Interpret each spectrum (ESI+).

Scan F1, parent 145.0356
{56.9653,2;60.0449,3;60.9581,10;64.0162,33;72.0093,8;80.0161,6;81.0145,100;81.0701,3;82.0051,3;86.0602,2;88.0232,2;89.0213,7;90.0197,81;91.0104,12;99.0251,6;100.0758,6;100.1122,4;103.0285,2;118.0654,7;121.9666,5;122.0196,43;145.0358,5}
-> Unassigned. RT 64 s.

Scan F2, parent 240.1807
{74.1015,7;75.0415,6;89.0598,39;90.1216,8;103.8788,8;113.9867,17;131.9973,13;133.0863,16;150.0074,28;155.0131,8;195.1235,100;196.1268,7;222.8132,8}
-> Tentative composition C10H26NO5+. This spectrum alone may not be enough to confirm it. Estimated probability 0.82. RT 76 s.
Assigned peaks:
  89.0598: C4H9O2+ (C6H17NO3 lost)
  195.1235: C8H19O5+ (C2H7N lost)
Ranked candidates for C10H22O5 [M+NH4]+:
  36% 3,6,9,12-Tetraoxatetradecan-1-ol, CCOCCOCCOCCOCCO
  64% something else

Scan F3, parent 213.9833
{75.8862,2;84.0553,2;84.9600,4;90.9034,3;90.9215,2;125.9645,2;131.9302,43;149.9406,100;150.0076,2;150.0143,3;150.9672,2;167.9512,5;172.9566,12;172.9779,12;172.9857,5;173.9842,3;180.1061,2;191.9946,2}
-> Reads as inorganic or metal-containing ion. Estimated probability 0.80. RT 29 s.

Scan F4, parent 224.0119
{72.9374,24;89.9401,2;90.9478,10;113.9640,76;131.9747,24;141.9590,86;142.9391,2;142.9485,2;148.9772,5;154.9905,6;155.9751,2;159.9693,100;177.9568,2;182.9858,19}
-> Reads as inorganic or metal-containing ion. Estimated probability 0.80. RT 49 s.

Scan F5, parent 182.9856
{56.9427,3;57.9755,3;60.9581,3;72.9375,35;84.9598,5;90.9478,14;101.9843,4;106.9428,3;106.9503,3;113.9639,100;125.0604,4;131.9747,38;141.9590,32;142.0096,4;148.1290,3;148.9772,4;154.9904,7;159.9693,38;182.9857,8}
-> Reads as inorganic or metal-containing ion. Estimated probability 0.80. RT 46 s.

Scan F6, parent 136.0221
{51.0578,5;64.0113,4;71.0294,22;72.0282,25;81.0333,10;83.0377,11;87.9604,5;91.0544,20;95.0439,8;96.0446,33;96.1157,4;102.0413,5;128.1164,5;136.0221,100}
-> Unknown. RT 62 s.

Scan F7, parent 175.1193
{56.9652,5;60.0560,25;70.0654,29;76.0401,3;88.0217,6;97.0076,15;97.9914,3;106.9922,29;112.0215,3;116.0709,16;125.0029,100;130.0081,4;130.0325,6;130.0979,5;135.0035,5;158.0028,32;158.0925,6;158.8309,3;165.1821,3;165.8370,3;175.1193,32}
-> Composition C6H15N4O2+; not identified further. This scan alone may not settle the call. Some main peaks are unassigned, so the spectrum may be mixed. RT 26 s.

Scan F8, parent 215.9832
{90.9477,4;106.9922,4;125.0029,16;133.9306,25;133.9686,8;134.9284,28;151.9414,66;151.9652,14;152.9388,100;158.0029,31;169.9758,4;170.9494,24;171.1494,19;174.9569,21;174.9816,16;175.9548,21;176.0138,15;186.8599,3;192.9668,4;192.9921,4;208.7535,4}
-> Reads as inorganic or metal-containing ion. Estimated probability 0.65. RT 24 s.

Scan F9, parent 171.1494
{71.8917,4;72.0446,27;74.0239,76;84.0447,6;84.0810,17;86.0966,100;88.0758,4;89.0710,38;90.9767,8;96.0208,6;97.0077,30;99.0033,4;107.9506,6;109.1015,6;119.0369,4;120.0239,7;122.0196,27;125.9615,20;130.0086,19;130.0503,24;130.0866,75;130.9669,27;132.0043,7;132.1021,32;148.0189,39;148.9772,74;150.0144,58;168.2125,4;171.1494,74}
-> Tentative composition C9H19N2O+. This spectrum alone may not be enough to confirm it. Some main peaks are unassigned, so the spectrum may be mixed. RT 60 s.

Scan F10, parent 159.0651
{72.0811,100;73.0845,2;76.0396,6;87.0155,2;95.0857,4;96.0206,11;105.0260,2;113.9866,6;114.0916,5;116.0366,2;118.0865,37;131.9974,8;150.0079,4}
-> Tentative composition C7H11O4+. This spectrum alone may not be enough to confirm it. Some main peaks are unassigned, so the spectrum may be mixed. RT 13 s.

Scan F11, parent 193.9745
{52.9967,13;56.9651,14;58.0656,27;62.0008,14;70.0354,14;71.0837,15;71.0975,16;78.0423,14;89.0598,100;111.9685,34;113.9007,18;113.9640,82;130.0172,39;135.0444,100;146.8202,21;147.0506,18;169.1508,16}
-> Unknown. RT 28 s.

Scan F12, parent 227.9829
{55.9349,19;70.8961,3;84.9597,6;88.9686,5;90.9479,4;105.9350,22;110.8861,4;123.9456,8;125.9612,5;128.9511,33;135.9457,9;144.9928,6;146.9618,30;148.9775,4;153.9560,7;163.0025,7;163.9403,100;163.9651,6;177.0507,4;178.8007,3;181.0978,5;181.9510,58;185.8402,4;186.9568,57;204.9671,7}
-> Reads as inorganic or metal-containing ion. Estimated probability 0.80. RT 89 s.

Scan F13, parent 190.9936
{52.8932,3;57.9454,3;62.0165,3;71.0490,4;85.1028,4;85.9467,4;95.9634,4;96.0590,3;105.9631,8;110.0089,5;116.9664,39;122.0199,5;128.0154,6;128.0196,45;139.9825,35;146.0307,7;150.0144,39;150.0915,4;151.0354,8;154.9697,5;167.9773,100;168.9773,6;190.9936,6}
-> Reads as inorganic or metal-containing ion. Estimated probability 0.80. RT 53 s.

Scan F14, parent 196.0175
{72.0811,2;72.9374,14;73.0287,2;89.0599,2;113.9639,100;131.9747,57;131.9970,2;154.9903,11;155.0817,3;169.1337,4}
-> Reads as inorganic or metal-containing ion. Estimated probability 0.80. RT 56 s.

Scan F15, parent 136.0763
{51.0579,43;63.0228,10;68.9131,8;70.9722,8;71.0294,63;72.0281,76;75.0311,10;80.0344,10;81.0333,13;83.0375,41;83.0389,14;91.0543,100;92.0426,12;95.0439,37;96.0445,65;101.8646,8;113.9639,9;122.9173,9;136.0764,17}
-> Composition C8H10NO+; not identified further. RT 28 s.

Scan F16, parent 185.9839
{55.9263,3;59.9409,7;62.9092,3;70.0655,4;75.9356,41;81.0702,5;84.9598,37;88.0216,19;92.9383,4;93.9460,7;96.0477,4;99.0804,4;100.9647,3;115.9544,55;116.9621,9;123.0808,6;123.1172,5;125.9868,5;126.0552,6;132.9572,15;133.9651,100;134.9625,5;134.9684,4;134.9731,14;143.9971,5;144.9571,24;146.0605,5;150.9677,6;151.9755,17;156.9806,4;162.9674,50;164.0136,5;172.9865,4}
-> Reads as inorganic or metal-containing ion. Estimated probability 0.80. RT 25 s.

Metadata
Organism or sample type: Staphylococcus aureus
Mass spectrometer: Q Exactive
Preparation in this study: Culture supernatant sampled every 30 min; reverse-phase C18 LC-MS/MS on a Q Exactive, electrospray positive mode.
Sample metadata: method: C18 reverse phase, positive ESI, Q Exactive; strain: USA300; material: culture supernatant; time: 210 min; medium: cation-adjusted Mueller-Hinton broth
Project: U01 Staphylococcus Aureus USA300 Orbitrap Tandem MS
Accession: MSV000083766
